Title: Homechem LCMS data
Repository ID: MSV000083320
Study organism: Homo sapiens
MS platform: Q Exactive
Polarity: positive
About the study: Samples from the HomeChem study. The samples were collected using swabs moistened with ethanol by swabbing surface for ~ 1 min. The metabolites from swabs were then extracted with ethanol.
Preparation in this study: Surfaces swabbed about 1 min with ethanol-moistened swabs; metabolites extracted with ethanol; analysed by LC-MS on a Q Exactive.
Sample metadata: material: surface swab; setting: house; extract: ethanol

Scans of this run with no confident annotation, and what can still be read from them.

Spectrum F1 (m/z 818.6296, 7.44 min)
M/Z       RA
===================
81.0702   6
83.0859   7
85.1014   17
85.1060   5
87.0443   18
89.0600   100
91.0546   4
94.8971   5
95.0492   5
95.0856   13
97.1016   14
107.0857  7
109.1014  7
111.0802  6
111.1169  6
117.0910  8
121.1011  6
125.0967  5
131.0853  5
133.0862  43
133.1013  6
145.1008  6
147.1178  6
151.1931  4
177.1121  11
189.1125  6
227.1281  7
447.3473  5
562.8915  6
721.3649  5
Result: Small ions: 147.1178 C11H15+, 145.1008 C11H13+, 133.1013 C10H13+, 133.0862 C6H13O3+, 111.1169 C8H15+, 109.1014 C8H13+, 107.0857 C8H11+, 97.1016 C7H13+, 95.0856 C7H11+, 89.0600 C4H9O2+, 87.0443 C4H7O2+, 85.1014 C6H13+, 83.0859 C6H11+, 81.0702 C6H9+. Often a marker: 133.0862 (polyethylene glycol unit), 89.0600 (polyethylene glycol unit); isomers are possible.

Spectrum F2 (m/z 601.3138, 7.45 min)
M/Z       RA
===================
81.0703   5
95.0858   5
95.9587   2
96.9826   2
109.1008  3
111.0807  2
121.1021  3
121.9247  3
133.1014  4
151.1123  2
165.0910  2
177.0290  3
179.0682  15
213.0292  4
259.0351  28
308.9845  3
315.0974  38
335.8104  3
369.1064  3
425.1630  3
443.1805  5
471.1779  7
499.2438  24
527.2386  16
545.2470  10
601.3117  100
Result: Tentative composition C28H51NaO10P+. A better scan would help confirm this.
Annotated peaks: 81.0703: C6H9+; 95.0858: C7H11+; 109.1008: C8H13+; 111.0807: C7H11O+; 133.1014: C10H13+; 151.1123: C10H15O+; 165.0910: C10H13O2+; 177.0290: C4H11NaO4P+; 179.0682: C8H12NaO3+; 213.0292: C7H11NaO4P+; 259.0351: C8H13NaO6P+; 315.0974: C12H21NaO6P+; 369.1064: C15H23NaO7P+; 443.1805: C19H33NaO8P+; 471.1779: C20H33NaO9P+; 527.2386: C24H41NaO9P+; 545.2470: C24H43NaO10P+; 601.3117: precursor

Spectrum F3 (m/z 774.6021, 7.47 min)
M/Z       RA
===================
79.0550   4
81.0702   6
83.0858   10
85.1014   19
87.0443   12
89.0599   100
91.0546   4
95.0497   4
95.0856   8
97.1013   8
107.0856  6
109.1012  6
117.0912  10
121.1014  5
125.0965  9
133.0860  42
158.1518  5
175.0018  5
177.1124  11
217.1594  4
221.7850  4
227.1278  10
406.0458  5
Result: Small ions: 117.0912 C6H13O2+, 109.1012 C8H13+, 107.0856 C8H11+, 97.1013 C7H13+, 95.0856 C7H11+, 89.0599 C4H9O2+, 87.0443 C4H7O2+, 85.1014 C6H13+, 83.0858 C6H11+, 81.0702 C6H9+. Often a marker: 89.0599 (polyethylene glycol unit); isomers are possible.

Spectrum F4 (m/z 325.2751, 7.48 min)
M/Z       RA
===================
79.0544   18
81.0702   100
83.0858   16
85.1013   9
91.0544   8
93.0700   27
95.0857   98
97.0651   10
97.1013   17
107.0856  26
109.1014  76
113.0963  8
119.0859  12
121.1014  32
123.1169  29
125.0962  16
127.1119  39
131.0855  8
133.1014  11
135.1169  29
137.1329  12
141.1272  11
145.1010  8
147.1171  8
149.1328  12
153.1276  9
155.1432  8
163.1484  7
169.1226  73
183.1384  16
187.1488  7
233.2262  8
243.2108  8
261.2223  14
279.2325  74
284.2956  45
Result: Likely formula C20H36O3 ([M+H]+, ion C20H37O3+). Likely class: Fatty Acyls.
Annotated peaks: 79.0544: C6H7+; 81.0702: C6H9+; 83.0858: C6H11+; 85.1013: C6H13+; 91.0544: C7H7+; 93.0700: C7H9+; 95.0857: C7H11+; 97.0651: C6H9O+; 97.1013: C7H13+; 107.0856: C8H11+; 109.1014: C8H13+; 113.0963: C7H13O+; 119.0859: C9H11+; 123.1169: C9H15+; 127.1119: C8H15O+; 131.0855: C10H11+; 133.1014: C10H13+; 135.1169: C10H15+; 137.1329: C10H17+; 141.1272: C9H17O+; 145.1010: C11H13+; 147.1171: C11H15+; 149.1328: C11H17+; 153.1276: C10H17O+; 155.1432: C10H19O+; 163.1484: C12H19+; 169.1226: C10H17O2+; 183.1384: C11H19O2+; 233.2262: C17H29+; 243.2108: C18H27+; 261.2223: C18H29O+; 279.2325: C18H31O2+

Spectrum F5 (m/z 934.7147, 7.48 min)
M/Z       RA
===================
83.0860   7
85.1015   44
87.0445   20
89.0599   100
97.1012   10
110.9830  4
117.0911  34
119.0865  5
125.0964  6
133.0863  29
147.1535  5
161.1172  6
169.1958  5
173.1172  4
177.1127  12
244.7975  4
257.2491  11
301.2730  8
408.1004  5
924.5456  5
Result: Small ions: 169.1958 C12H25+, 133.0863 C6H13O3+, 119.0865 C9H11+, 97.1012 C7H13+, 89.0599 C4H9O2+, 87.0445 C4H7O2+, 85.1015 C6H13+, 83.0860 C6H11+. Often a marker: 133.0863 (polyethylene glycol unit), 89.0599 (polyethylene glycol unit); isomers are possible.

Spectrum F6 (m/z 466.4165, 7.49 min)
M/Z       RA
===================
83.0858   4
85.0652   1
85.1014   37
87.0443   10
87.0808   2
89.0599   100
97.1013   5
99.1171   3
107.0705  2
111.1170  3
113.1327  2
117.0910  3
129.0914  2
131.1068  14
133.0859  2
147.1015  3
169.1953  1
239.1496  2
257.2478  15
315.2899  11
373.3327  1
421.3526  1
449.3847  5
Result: Small ions: 131.1068 C7H15O2+, 97.1013 C7H13+, 89.0599 C4H9O2+, 87.0443 C4H7O2+, 85.1014 C6H13+. Often a marker: 89.0599 (polyethylene glycol unit); isomers are possible.

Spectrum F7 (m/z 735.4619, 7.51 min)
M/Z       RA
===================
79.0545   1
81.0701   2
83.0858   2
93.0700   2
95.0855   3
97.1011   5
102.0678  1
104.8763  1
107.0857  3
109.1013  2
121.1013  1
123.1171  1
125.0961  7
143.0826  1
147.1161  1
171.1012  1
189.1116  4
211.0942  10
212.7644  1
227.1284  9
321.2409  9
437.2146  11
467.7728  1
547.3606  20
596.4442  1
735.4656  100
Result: Tentative composition C39H68NaO11+.
Annotated peaks: 79.0545: C6H7+; 81.0701: C6H9+; 83.0858: C6H11+; 93.0700: C7H9+; 95.0855: C7H11+; 97.1011: C7H13+; 107.0857: C8H11+; 109.1013: C8H13+; 123.1171: C9H15+; 147.1161: C11H15+; 171.1012: C9H15O3+; 189.1116: C9H17O4+; 211.0942: C9H16NaO4+; 227.1284: C12H19O4+; 321.2409: C18H34NaO3+; 437.2146: C21H34NaO8+; 547.3606: C30H52NaO7+; 735.4656: precursor

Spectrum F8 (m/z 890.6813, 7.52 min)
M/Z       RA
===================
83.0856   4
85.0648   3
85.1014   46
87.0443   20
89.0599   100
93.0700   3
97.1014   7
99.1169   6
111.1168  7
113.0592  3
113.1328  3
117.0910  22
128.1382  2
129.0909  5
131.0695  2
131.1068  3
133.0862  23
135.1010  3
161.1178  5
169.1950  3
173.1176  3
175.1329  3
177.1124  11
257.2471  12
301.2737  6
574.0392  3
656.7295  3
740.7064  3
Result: Tentatively CCCCCCCCCCCCCCCCCOCCOCCOCCOCCOCCOCCOCCOCCOCCOCCOCCOCCOCCOCCO or a related isomer (C45H92O15, [M+NH4]+). Likely class: Organooxygen compounds.
Annotated peaks: 85.1014: C6H13+; 87.0443: C4H7O2+; 89.0599: C4H9O2+; 97.1014: C7H13+; 99.1169: C7H15+; 111.1168: C8H15+; 117.0910: C6H13O2+; 129.0909: C7H13O2+; 133.0862: C6H13O3+; 161.1178: C8H17O3+; 177.1124: C8H17O4+; 257.2471: C16H33O2+; 301.2737: C18H37O3+

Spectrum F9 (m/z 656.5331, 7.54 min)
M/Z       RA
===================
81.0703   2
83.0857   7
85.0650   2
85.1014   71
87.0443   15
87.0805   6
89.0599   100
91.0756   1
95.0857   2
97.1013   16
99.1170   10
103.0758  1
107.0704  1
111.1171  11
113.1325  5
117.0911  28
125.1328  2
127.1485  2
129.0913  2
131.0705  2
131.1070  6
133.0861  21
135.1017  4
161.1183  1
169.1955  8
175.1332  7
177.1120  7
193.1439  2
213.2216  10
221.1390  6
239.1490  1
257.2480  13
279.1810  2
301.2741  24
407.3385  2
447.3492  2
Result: Tentatively CCCCCCCCCCCCCCCCOCCOCCOCCOCCOCCOCCOCCOCCOCCO or a related isomer (C34H70O10, [M+NH4]+). Likely class: Organooxygen compounds.
Annotated peaks: 83.0857: C6H11+; 85.1014: C6H13+; 87.0443: C4H7O2+; 87.0805: C5H11O+; 97.1013: C7H13+; 99.1170: C7H15+; 111.1171: C8H15+; 113.1325: C8H17+; 117.0911: C6H13O2+; 131.1070: C7H15O2+; 169.1955: C12H25+; 175.1332: C9H19O3+; 213.2216: C14H29O+; 257.2480: C16H33O2+; 301.2741: C18H37O3+

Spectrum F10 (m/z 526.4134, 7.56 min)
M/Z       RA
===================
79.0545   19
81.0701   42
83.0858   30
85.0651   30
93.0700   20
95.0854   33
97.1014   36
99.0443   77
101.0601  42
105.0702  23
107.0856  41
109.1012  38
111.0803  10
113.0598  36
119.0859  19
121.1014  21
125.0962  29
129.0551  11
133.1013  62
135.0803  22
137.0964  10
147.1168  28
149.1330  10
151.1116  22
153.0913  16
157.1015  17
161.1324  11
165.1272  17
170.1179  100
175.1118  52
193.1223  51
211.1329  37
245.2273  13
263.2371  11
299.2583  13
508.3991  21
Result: Tentative composition C30H56NO6+. A better scan would help confirm this.
Annotated peaks: 79.0545: C6H7+; 81.0701: C6H9+; 83.0858: C6H11+; 85.0651: C5H9O+; 93.0700: C7H9+; 95.0854: C7H11+; 97.1014: C7H13+; 99.0443: C5H7O2+; 101.0601: C5H9O2+; 105.0702: C8H9+; 107.0856: C8H11+; 109.1012: C8H13+; 111.0803: C7H11O+; 113.0598: C6H9O2+; 119.0859: C9H11+; 129.0551: C6H9O3+; 133.1013: C10H13+; 137.0964: C9H13O+; 147.1168: C11H15+; 149.1330: C11H17+; 151.1116: C10H15O+; 153.0913: C9H13O2+; 157.1015: C12H13+; 161.1324: C12H17+; 165.1272: C11H17O+; 170.1179: C9H16NO2+; 175.1118: C12H15O+; 193.1223: C12H17O2+; 211.1329: C12H19O3+; 245.2273: C18H29+; 263.2371: C18H31O+; 299.2583: C18H35O3+; 508.3991: C30H54NO5+

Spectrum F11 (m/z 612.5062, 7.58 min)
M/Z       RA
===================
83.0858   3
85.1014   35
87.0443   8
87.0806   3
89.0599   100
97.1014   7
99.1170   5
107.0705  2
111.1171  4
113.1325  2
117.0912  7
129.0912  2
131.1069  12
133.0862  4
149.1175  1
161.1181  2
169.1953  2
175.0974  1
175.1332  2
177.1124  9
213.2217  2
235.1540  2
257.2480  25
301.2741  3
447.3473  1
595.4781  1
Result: Tentatively CCCCCCCCCCCCCCCCOCCOCCOCCOCCOCCOCCOCCOCCO or a related isomer (C32H66O9, [M+NH4]+). Likely class: Organooxygen compounds.
Annotated peaks: 85.1014: C6H13+; 87.0443: C4H7O2+; 97.1014: C7H13+; 99.1170: C7H15+; 111.1171: C8H15+; 117.0912: C6H13O2+; 131.1069: C7H15O2+; 257.2480: C16H33O2+

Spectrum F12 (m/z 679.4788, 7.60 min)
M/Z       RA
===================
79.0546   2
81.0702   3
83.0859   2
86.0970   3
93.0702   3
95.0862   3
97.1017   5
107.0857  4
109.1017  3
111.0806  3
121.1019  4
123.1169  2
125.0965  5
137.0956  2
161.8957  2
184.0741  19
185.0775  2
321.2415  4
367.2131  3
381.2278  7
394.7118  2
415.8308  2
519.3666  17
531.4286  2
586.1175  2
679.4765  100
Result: Small ions: 123.1169 C9H15+, 111.0806 C7H11O+, 109.1017 C8H13+, 107.0857 C8H11+, 97.1017 C7H13+, 95.0862 C7H11+, 93.0702 C7H9+, 86.0970 C5H12N+, 83.0859 C6H11+, 81.0702 C6H9+, 79.0546 C6H7+.

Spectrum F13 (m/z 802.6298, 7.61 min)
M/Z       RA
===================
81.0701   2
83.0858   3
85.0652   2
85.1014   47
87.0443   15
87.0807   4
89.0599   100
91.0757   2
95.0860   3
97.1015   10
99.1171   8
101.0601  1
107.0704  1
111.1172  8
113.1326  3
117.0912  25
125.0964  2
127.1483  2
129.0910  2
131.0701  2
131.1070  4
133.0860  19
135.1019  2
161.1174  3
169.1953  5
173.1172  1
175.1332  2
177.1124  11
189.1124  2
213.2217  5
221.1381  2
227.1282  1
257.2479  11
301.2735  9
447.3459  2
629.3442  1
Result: Tentatively CCCCCCCCCCCCCCCCCOCCOCCOCCOCCOCCOCCOCCOCCOCCOCCOCCOCCO or a related isomer (C41H84O13, [M+NH4]+). Likely class: Organooxygen compounds.
Annotated peaks: 85.1014: C6H13+; 87.0443: C4H7O2+; 89.0599: C4H9O2+; 97.1015: C7H13+; 99.1171: C7H15+; 111.1172: C8H15+; 117.0912: C6H13O2+; 133.0860: C6H13O3+; 169.1953: C12H25+; 177.1124: C8H17O4+; 213.2217: C14H29O+; 257.2479: C16H33O2+; 301.2735: C18H37O3+

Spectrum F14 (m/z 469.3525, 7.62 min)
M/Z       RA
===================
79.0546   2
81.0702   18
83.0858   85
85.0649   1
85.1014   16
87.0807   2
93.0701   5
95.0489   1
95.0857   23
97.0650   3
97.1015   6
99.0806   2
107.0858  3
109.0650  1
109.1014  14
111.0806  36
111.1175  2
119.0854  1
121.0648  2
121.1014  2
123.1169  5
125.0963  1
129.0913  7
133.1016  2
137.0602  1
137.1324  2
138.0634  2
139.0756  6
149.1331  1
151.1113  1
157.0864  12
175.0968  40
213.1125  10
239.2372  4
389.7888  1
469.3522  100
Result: Tentative composition C27H49O6+.
Annotated peaks: 81.0702: C6H9+; 83.0858: C6H11+; 85.1014: C6H13+; 93.0701: C7H9+; 95.0857: C7H11+; 97.1015: C7H13+; 109.1014: C8H13+; 111.0806: C7H11O+; 123.1169: C9H15+; 129.0913: C7H13O2+; 139.0756: C8H11O2+; 157.0864: C8H13O3+; 175.0968: C8H15O4+; 213.1125: C11H17O4+; 239.2372: C16H31O+; 469.3522: precursor

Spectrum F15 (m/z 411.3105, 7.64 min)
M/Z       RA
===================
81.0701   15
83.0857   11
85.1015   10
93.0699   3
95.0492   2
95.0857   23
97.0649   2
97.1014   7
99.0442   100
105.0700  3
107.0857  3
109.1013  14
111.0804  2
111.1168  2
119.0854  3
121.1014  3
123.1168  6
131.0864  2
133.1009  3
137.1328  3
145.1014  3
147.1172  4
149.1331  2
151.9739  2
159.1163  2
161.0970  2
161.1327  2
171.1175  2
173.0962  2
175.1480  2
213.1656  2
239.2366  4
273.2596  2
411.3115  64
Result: Tentative composition C24H43O5+.
Annotated peaks: 81.0701: C6H9+; 83.0857: C6H11+; 85.1015: C6H13+; 95.0857: C7H11+; 97.1014: C7H13+; 99.0442: C5H7O2+; 109.1013: C8H13+; 123.1168: C9H15+; 147.1172: C11H15+; 411.3115: precursor

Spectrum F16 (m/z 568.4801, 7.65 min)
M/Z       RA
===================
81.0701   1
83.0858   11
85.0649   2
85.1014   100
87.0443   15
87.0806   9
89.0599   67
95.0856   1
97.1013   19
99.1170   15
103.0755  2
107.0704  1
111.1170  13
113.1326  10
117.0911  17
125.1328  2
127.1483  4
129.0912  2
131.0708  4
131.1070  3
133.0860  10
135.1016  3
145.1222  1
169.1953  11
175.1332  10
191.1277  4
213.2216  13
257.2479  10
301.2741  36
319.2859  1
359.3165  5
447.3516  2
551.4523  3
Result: Tentatively CCCCCCCCCCCCOCC(C)OCC(C)OCC(C)OCC(C)OCCOCCOCCO or a related isomer (C30H62O8, [M+NH4]+). Likely class: Organooxygen compounds.
Annotated peaks: 83.0858: C6H11+; 85.1014: C6H13+; 87.0443: C4H7O2+; 87.0806: C5H11O+; 97.1013: C7H13+; 99.1170: C7H15+; 111.1170: C8H15+; 113.1326: C8H17+; 117.0911: C6H13O2+; 127.1483: C9H19+; 169.1953: C12H25+; 175.1332: C9H19O3+; 191.1277: C9H19O4+; 213.2216: C14H29O+; 257.2479: C16H33O2+; 301.2741: C18H37O3+
